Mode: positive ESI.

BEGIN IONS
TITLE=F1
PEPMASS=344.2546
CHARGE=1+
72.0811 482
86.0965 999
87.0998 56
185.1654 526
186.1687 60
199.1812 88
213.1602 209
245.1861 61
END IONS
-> Tentatively Val-Leu-Ile, CCC(C)C(NC(=O)C(CC(C)C)NC(=O)C(N)C(C)C)C(=O)O or a related isomer (C17H33N3O4, [M+H]+). Confidence 0.52. tR 2.4 min.
Candidates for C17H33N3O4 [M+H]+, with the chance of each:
- Val-Ile-Ile, CCC(C)C(NC(=O)C(NC(=O)C(N)C(C)C)C(C)CC)C(=O)O (6%)
- Val-Ile-Leu, CCC(C)C(NC(=O)C(N)C(C)C)C(=O)NC(CC(C)C)C(=O)O (4%)
- Val-Leu-Ile, CCC(C)C(NC(=O)C(CC(C)C)NC(=O)C(N)C(C)C)C(=O)O (3%)
- other (87%)
Assigned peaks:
- 72.0811 = C4H10N+
- 86.0965 = C5H12N+
- 185.1654 = C10H21N2O+
- 199.1812 = C11H23N2O+
- 213.1602 = C11H21N2O2+
- 245.1861 = C12H25N2O3+ (loss of C5H9NO)

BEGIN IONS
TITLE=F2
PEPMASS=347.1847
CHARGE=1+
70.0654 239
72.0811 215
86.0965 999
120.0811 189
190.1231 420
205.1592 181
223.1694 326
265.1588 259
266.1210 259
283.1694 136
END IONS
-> Losses from the precursor: CH2O2 + H2O to 283.1694. By mass alone: 120.0811 C8H10N+, 86.0965 C5H12N+, 72.0811 C4H10N+, 70.0654 C4H8N+. tR 2.4 min.

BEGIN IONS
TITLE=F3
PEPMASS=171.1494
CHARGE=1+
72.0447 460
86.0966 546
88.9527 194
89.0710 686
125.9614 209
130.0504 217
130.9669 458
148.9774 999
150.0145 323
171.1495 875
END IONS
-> Tentative composition C9H19N2O+. This scan alone may not settle the call. Some main peaks are unassigned, so the spectrum may be mixed. tR 2.4 min.

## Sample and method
Source: Mus musculus
Instrument: Q-Exactive
Material: feces
Genotype: Apoe knockout
Data set: ApoEKO IHC mousegut
